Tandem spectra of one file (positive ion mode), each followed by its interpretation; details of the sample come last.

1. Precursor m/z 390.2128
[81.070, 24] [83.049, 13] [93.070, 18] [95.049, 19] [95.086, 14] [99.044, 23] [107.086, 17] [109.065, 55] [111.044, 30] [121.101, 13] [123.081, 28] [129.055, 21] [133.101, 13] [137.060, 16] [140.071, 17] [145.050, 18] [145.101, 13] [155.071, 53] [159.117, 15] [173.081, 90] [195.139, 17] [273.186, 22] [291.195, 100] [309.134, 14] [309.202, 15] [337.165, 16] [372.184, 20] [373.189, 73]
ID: Likely formula C18H28O8 ([M+NH4]+, ion C18H32NO8+). Eluted at 6.4 min.
Peak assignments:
- m/z 81.070 C6H9+
- m/z 83.049 C5H7O+
- m/z 93.070 C7H9+
- m/z 95.049 C6H7O+
- m/z 95.086 C7H11+
- m/z 99.044 C5H7O2+
- m/z 107.086 C8H11+
- m/z 109.065 C7H9O+
- m/z 111.044 C6H7O2+
- m/z 121.101 C9H13+
- m/z 123.081 C8H11O+
- m/z 133.101 C10H13+
- m/z 137.060 C8H9O2+
- m/z 145.050 C6H9O4+
- m/z 145.101 C11H13+
- m/z 155.071 C8H11O3+
- m/z 159.117 C12H15+
- m/z 173.081 C8H13O4+
- m/z 195.139 C12H19O2+
- m/z 309.134 C16H21O6+ (loss of C2H11NO2)
- m/z 337.165 C18H25O6+ (loss of 2 H2O + NH3)

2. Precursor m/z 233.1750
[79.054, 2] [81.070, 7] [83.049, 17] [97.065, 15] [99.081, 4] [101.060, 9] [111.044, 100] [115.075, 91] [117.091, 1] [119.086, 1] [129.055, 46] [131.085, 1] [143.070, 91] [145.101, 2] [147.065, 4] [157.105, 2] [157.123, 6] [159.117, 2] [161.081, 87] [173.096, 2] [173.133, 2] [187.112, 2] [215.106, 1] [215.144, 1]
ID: Likely formula C12H24O4 ([M+H]+, ion C12H25O4+). Eluted at 6.4 min.
Peak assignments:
- m/z 81.070 C6H9+
- m/z 83.049 C5H7O+
- m/z 97.065 C6H9O+
- m/z 101.060 C5H9O2+
- m/z 111.044 C6H7O2+
- m/z 115.075 C6H11O2+
- m/z 157.123 C9H17O2+ (loss of C3H8O2)
- m/z 161.081 C7H13O4+ (loss of C5H12)

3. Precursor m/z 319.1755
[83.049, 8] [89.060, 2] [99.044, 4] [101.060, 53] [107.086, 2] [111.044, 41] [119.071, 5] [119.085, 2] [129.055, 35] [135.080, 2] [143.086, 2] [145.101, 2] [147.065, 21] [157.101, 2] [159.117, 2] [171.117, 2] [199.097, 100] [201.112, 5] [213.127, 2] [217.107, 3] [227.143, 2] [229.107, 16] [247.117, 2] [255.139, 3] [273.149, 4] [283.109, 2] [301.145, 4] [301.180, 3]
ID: Likely formula C15H26O7 ([M+H]+, ion C15H27O7+). Eluted at 6.3 min.
Peak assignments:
- m/z 83.049 C5H7O+
- m/z 101.060 C5H9O2+
- m/z 111.044 C6H7O2+
- m/z 119.071 C5H11O3+
- m/z 147.065 C6H11O4+
- m/z 199.097 C10H15O4+
- m/z 201.112 C10H17O4+
- m/z 229.107 C11H17O5+ (loss of C4H10O2)

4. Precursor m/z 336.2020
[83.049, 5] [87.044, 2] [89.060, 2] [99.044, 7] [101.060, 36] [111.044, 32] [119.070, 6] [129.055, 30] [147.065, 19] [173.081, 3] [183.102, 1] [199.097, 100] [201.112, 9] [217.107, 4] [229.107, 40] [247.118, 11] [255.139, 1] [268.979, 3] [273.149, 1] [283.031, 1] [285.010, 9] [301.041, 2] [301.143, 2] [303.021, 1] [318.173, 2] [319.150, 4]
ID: Likely formula C15H26O7 ([M+NH4]+, ion C15H30NO7+). Some main peaks are unassigned, so the spectrum may be mixed. Eluted at 6.3 min.

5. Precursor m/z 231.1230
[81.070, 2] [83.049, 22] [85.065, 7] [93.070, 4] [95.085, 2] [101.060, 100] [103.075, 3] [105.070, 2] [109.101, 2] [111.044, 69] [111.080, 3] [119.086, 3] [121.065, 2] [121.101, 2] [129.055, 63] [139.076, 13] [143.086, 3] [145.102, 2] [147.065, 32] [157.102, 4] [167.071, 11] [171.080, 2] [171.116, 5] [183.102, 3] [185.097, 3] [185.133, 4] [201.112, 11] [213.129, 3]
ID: Ion formula probably C11H19O5+. Eluted at 6.3 min.
Peak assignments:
- m/z 83.049 C5H7O+
- m/z 85.065 C5H9O+
- m/z 101.060 C5H9O2+
- m/z 111.044 C6H7O2+
- m/z 139.076 C8H11O2+ (loss of C3H8O3)
- m/z 147.065 C6H11O4+ (loss of C5H8O)
- m/z 167.071 C9H11O3+ (loss of C2H8O2)
- m/z 201.112 C10H17O4+ (loss of CH2O)

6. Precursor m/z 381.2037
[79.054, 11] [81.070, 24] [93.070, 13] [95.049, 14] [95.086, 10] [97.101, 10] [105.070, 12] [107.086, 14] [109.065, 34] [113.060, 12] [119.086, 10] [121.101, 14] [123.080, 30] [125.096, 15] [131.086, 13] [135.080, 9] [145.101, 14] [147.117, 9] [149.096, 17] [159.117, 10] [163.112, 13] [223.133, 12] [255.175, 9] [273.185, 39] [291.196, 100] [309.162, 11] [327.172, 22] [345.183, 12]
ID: Mass differences fit 2 H2O to 345.183, 3 H2O to 327.172. Small ions: 163.112 C11H15O+, 159.117 C12H15+, 149.096 C10H13O+, 147.117 C11H15+, 145.101 C11H13+, 135.080 C9H11O+, 131.086 C10H11+, 125.096 C8H13O+, 123.080 C8H11O+, 121.101 C9H13+, 119.086 C9H11+, 113.060 C6H9O2+, 109.065 C7H9O+, 107.086 C8H11+, 105.070 C8H9+, 97.101 C7H13+, 95.086 C7H11+, 95.049 C6H7O+, 93.070 C7H9+, 81.070 C6H9+, 79.054 C6H7+. Formula candidates: C22H30NaO4+ (score 0.14, explains 100%). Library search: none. Eluted at 6.7 min.

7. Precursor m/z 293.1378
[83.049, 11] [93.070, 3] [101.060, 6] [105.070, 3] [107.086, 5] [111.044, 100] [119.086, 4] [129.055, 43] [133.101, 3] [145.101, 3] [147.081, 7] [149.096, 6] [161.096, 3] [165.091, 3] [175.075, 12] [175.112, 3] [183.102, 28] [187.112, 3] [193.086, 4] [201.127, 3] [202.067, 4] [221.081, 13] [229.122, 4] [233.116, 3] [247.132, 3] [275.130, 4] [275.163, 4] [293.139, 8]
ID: Ion formula probably C16H21O5+. This ion alone may not settle the call. Eluted at 6.7 min.
Peak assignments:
- m/z 83.049 C5H7O+
- m/z 101.060 C5H9O2+
- m/z 107.086 C8H11+
- m/z 111.044 C6H7O2+
- m/z 119.086 C9H11+
- m/z 147.081 C10H11O+
- m/z 149.096 C10H13O+
- m/z 175.075 C11H11O2+
- m/z 183.102 C10H15O3+
- m/z 193.086 C11H13O3+
- m/z 221.081 C12H13O4+ (loss of C4H8O)
- m/z 293.139 C16H21O5+ (precursor)

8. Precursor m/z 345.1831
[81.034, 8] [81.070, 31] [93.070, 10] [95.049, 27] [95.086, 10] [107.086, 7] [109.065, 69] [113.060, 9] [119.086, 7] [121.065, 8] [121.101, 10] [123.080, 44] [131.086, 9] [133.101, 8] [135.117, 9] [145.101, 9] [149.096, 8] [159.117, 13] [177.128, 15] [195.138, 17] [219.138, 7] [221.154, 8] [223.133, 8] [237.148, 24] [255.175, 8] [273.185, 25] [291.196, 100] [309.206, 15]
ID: Mass differences fit HCl to 309.206. Small ions: 159.117 C12H15+, 149.096 C10H13O+, 145.101 C11H13+, 135.117 C10H15+, 133.101 C10H13+, 131.086 C10H11+, 123.080 C8H11O+, 121.101 C9H13+, 121.065 C8H9O+, 119.086 C9H11+, 113.060 C6H9O2+, 109.065 C7H9O+, 107.086 C8H11+, 95.086 C7H11+, 95.049 C6H7O+, 93.070 C7H9+, 81.070 C6H9+, 81.034 C5H5O+. No confident formula. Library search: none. Eluted at 6.4 min.

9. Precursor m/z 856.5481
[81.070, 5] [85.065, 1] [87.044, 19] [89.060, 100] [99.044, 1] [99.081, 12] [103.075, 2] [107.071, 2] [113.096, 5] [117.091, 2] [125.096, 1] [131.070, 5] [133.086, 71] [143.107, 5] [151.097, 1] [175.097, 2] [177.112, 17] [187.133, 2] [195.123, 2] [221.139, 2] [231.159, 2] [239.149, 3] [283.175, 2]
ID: Ion formula probably C38H82NO19+. Likely class: Organooxygen compounds. Eluted at 6.1 min.
Peak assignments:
- m/z 81.070 C6H9+
- m/z 87.044 C4H7O2+
- m/z 89.060 C4H9O2+
- m/z 99.081 C6H11O+
- m/z 113.096 C7H13O+
- m/z 131.070 C6H11O3+
- m/z 133.086 C6H13O3+
- m/z 143.107 C8H15O2+
- m/z 177.112 C8H17O4+
Ranked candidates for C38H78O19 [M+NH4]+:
- CCC(CO)(COCCOCCOCCOCCOCCOCCOCCOCCO)COCCOCCOCCOCCOCCOCCOCCOCCO (in silico): 0.08
- OCCOCCOCCOCCOCCOCCOCCOCCOCCCCOCCOCCOCCOCCOCCOCCOCCOCCOCCO: 0.04
- something else: 0.88

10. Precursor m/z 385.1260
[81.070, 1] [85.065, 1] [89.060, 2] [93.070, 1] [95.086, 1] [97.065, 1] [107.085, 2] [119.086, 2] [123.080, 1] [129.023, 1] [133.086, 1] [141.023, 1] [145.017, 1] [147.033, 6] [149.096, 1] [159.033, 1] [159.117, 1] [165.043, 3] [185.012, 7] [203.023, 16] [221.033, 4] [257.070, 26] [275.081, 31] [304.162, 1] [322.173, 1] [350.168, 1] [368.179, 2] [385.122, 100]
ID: Small ions: 119.086 C9H11+, 107.085 C8H11+, 89.060 C4H9O2+. No confident formula. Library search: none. Eluted at 6.6 min.

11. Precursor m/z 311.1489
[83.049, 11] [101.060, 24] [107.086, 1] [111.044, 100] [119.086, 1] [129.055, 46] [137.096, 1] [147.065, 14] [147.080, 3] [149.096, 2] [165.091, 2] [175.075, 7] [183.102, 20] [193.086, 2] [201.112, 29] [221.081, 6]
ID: Likely formula C16H22O6 ([M+H]+, ion C16H23O6+). A better scan would help confirm this. Eluted at 6.7 min.
Peak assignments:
- m/z 83.049 C5H7O+
- m/z 101.060 C5H9O2+
- m/z 111.044 C6H7O2+
- m/z 147.065 C6H11O4+
- m/z 175.075 C11H11O2+
- m/z 183.102 C10H15O3+
- m/z 201.112 C10H17O4+
- m/z 221.081 C12H13O4+ (loss of C4H10O2)

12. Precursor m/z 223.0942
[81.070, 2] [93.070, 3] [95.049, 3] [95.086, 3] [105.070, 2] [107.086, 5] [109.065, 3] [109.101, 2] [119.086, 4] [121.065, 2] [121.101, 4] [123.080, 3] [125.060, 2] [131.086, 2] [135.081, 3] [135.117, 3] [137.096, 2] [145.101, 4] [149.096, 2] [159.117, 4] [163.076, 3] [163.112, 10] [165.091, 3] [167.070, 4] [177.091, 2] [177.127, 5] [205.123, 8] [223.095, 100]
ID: Likely formula C10H16O4 ([M+Na]+, ion C10H16NaO4+). Eluted at 6.1 min.
Peak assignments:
- m/z 81.070 C6H9+
- m/z 93.070 C7H9+
- m/z 95.049 C6H7O+
- m/z 95.086 C7H11+
- m/z 105.070 C8H9+
- m/z 107.086 C8H11+
- m/z 109.065 C7H9O+
- m/z 109.101 C8H13+
- m/z 119.086 C9H11+
- m/z 121.065 C8H9O+
- m/z 121.101 C9H13+
- m/z 123.080 C8H11O+
- m/z 125.060 C7H9O2+ (loss of C3H7NaO2)
- m/z 131.086 C10H11+ (loss of H5NaO4)
- m/z 135.081 C9H11O+ (loss of CH5NaO3)
- m/z 137.096 C9H13O+ (loss of CH3NaO3)
- m/z 149.096 C10H13O+ (loss of H3NaO3)
- m/z 163.076 C10H11O2+ (loss of H5NaO2)
- m/z 165.091 C10H13O2+ (loss of H3NaO2)
- m/z 167.070 C9H11O3+ (loss of CH5NaO)
- m/z 223.095 C10H16NaO4+ (precursor)

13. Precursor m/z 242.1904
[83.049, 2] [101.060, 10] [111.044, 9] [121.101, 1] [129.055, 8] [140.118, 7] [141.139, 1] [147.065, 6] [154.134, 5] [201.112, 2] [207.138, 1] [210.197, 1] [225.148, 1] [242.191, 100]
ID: Small ions: 121.101 C9H13+. No confident formula. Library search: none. Eluted at 6.7 min.

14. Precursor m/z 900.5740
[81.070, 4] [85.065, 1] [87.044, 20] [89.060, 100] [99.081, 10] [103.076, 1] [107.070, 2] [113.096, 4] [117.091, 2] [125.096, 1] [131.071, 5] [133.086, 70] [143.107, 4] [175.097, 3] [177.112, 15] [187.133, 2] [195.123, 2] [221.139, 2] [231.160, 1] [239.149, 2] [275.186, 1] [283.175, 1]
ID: Ion formula probably C40H86NO20+. Eluted at 6.2 min.
Peak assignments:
- m/z 87.044 C4H7O2+
- m/z 89.060 C4H9O2+
- m/z 99.081 C6H11O+
- m/z 131.071 C6H11O3+
- m/z 133.086 C6H13O3+
- m/z 177.112 C8H17O4+

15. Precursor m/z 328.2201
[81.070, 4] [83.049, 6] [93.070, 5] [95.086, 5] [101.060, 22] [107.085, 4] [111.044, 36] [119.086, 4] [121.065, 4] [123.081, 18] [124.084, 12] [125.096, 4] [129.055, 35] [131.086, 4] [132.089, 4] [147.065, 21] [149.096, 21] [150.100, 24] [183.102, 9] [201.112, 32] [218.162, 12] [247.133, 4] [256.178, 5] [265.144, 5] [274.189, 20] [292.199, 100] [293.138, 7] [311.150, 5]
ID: Likely formula C18H30O5 ([M+H]+, ion C18H31O5+). The selected precursor is its M+1 isotope peak. Eluted at 6.7 min.

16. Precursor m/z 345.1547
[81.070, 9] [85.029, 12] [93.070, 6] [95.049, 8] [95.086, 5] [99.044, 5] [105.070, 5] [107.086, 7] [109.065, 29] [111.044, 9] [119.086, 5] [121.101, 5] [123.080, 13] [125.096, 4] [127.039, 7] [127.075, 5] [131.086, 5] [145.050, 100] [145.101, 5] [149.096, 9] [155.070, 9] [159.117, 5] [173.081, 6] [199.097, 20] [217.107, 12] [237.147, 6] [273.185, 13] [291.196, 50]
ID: Likely formula C16H24O8 ([M+H]+, ion C16H25O8+). Eluted at 6.3 min.
Peak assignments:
- m/z 81.070 C6H9+
- m/z 85.029 C4H5O2+
- m/z 93.070 C7H9+
- m/z 95.049 C6H7O+
- m/z 95.086 C7H11+
- m/z 99.044 C5H7O2+
- m/z 105.070 C8H9+
- m/z 107.086 C8H11+
- m/z 109.065 C7H9O+
- m/z 111.044 C6H7O2+
- m/z 119.086 C9H11+
- m/z 121.101 C9H13+
- m/z 123.080 C8H11O+
- m/z 125.096 C8H13O+
- m/z 127.039 C6H7O3+
- m/z 127.075 C7H11O2+
- m/z 131.086 C10H11+
- m/z 145.050 C6H9O4+
- m/z 145.101 C11H13+
- m/z 149.096 C10H13O+
- m/z 155.070 C8H11O3+
- m/z 159.117 C12H15+
- m/z 173.081 C8H13O4+
- m/z 199.097 C10H15O4+
- m/z 217.107 C10H17O5+

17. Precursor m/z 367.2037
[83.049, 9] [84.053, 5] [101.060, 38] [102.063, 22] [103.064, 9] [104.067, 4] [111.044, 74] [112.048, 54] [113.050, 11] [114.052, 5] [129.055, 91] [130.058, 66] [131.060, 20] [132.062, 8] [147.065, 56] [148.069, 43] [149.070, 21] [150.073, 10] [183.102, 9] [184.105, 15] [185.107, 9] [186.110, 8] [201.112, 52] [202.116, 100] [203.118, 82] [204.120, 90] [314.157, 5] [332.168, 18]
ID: Small ions: 147.065 C6H11O4+, 111.044 C6H7O2+, 101.060 C5H9O2+, 83.049 C5H7O+. No confident formula. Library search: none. Eluted at 6.6 min.

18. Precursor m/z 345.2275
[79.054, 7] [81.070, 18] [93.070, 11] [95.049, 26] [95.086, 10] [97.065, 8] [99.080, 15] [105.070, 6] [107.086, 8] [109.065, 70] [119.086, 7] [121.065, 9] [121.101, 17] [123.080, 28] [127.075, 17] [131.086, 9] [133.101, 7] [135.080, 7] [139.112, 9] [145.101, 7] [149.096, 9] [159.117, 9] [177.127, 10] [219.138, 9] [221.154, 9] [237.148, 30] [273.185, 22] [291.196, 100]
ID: [M+H]+ of C18H32O6; a weak lead is delta14-9-PhytoF, CCC(O)C=CC(O)C1CC(O)C(CCCCCCCC(=O)O)O1 or something close to it. Eluted at 6.1 min.
Peak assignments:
- m/z 79.054 C6H7+
- m/z 81.070 C6H9+
- m/z 93.070 C7H9+
- m/z 95.049 C6H7O+
- m/z 95.086 C7H11+
- m/z 97.065 C6H9O+
- m/z 99.080 C6H11O+
- m/z 105.070 C8H9+
- m/z 107.086 C8H11+
- m/z 109.065 C7H9O+
- m/z 119.086 C9H11+
- m/z 121.065 C8H9O+
- m/z 121.101 C9H13+
- m/z 123.080 C8H11O+
- m/z 127.075 C7H11O2+
- m/z 131.086 C10H11+
- m/z 133.101 C10H13+
- m/z 135.080 C9H11O+
- m/z 139.112 C9H15O+
- m/z 145.101 C11H13+
- m/z 149.096 C10H13O+
- m/z 159.117 C12H15+
- m/z 177.127 C12H17O+
- m/z 273.185 C18H25O2+ (loss of H8O4)
- m/z 291.196 C18H27O3+ (loss of 3 H2O)
Ranked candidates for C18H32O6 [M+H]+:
- delta14-9-PhytoF, CCC(O)C=CC(O)C1CC(O)C(CCCCCCCC(=O)O)O1: 0.08
- FA 18:2+4O, CCC(O)C1CC(O)C(C=CC(O)CCCCCCCC(=O)O)O1: 0.05
- delta14-10-PhytoF, CCC(O)C=CC1OC(C(O)CCCCCCCC(=O)O)CC1O: 0.04
- something else: 0.83

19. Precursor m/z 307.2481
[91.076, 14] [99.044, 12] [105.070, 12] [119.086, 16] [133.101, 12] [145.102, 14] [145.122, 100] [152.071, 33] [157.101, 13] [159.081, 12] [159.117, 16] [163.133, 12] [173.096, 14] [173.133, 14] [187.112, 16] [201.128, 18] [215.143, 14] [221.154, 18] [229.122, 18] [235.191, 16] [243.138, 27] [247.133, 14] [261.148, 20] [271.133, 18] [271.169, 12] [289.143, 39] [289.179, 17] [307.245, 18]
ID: Ion formula probably C16H35O5+. A better scan would help confirm this. Eluted at 6.1 min.

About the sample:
Source given for the study: environmental samples
Mass spectrometer: Q Exactive
Study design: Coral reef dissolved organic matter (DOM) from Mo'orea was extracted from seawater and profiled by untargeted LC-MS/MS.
Material: seawater DOM (PPL extract)
Method: Q Exactive LC-MS/MS, PPL extract
Setting: coral reef, Mo'orea
Study: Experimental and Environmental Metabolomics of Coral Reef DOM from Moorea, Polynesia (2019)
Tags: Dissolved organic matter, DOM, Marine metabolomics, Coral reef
